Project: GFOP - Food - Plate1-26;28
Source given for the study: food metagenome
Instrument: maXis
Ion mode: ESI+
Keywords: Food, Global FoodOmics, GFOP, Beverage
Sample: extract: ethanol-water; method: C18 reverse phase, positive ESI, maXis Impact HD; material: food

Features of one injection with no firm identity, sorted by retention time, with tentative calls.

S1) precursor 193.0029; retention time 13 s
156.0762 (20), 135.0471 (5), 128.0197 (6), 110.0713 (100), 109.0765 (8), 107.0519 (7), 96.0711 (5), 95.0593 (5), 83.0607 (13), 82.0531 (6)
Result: No confident formula. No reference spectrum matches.

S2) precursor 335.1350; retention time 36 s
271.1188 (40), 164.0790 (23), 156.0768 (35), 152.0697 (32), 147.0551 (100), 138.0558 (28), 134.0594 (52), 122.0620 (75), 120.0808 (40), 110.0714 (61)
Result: Ion formula probably C15H19N4O5+. (p = 0.88).
Fragment ions: 110.0714: C5H8N3+ | 120.0808: C8H10N+ | 134.0594: C8H8NO+ | 138.0558: C7H8NO2+ | 147.0551: C8H7N2O+ | 156.0768: C6H10N3O2+ | 271.1188: C14H15N4O2+

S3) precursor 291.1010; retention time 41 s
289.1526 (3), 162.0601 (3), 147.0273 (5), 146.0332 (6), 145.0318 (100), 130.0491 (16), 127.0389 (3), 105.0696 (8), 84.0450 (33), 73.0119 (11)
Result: Likely Glutamyl-S-allylcysteine, C=CCSCC(NC(=O)CCC(N)C(=O)O)C(=O)O (C11H18N2O5S, [M+H]+). (p = 0.81).
Fragment ions: 84.0450: C4H6NO+ | 105.0696: C8H9+ | 130.0491: C5H8NO3+ | 145.0318: C6H9O2S+ | 147.0273: C9H7S+
Chance of each structure for C11H18N2O5S [M+H]+: 0.81 Glutamyl-S-allylcysteine, C=CCSCC(NC(=O)CCC(N)C(=O)O)C(=O)O | 0.19 other

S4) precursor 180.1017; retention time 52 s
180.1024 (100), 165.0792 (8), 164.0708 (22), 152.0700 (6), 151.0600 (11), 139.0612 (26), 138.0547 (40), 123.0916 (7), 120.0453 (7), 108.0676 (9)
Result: Ion formula probably C10H14NO2+. This spectrum alone may not be enough to confirm it.

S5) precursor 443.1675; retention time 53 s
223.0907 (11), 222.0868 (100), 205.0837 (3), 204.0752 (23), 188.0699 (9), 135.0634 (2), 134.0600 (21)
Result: Possibly a dimer of the ion at 222.0868. No confident formula. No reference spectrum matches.

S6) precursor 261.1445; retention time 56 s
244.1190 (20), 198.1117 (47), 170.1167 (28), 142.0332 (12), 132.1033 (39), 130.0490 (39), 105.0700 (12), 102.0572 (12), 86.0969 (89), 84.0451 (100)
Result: Ion C11H21N2O5+, likely [M+H]+ of C11H20N2O5; structure open. A better scan would help confirm this. (p = 0.92).
Fragment ions: 84.0451: C4H6NO+ | 86.0969: C5H12N+ | 105.0700: C8H9+ | 130.0490: C5H8NO3+ | 170.1167: C9H16NO2+ | 198.1117: C10H16NO3+ | 244.1190: C11H18NO5+
Chance of each structure for C11H20N2O5 [M+H]+: 0.07 gamma-Glutamylleucine, CC(C)CC(NC(=O)CCC(N)C(=O)O)C(=O)O | 0.07 gamma-Glu-Ile, CCC(C)C(NC(=O)CCC(N)C(=O)O)C(=O)O | 0.03 2-[[(4S)-4-amino-4-carboxybutanoyl]amino]hexanoic acid, CCCCC(NC(=O)CCC(N)C(=O)O)C(=O)O | 0.83 other

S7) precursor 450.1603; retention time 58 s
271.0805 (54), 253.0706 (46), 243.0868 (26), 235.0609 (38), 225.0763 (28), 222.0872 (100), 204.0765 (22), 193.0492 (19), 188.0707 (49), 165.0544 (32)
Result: The ion is C18H28NO12+. (p = 0.92).
Fragment ions: 165.0544: C9H9O3+ | 188.0707: C11H10NO2+ | 193.0492: C10H9O4+ | 225.0763: C11H13O5+ | 235.0609: C12H11O5+ | 243.0868: C11H15O6+ | 253.0706: C12H13O6+ | 271.0805: C12H15O7+

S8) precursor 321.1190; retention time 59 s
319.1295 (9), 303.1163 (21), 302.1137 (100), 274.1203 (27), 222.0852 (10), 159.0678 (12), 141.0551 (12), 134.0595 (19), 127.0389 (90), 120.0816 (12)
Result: Mass differences fit C6H12O6 to 141.0551. Low-mass fragments fit 141.0551 C7H9O3+, 127.0389 C6H7O3+. No confident formula. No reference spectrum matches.
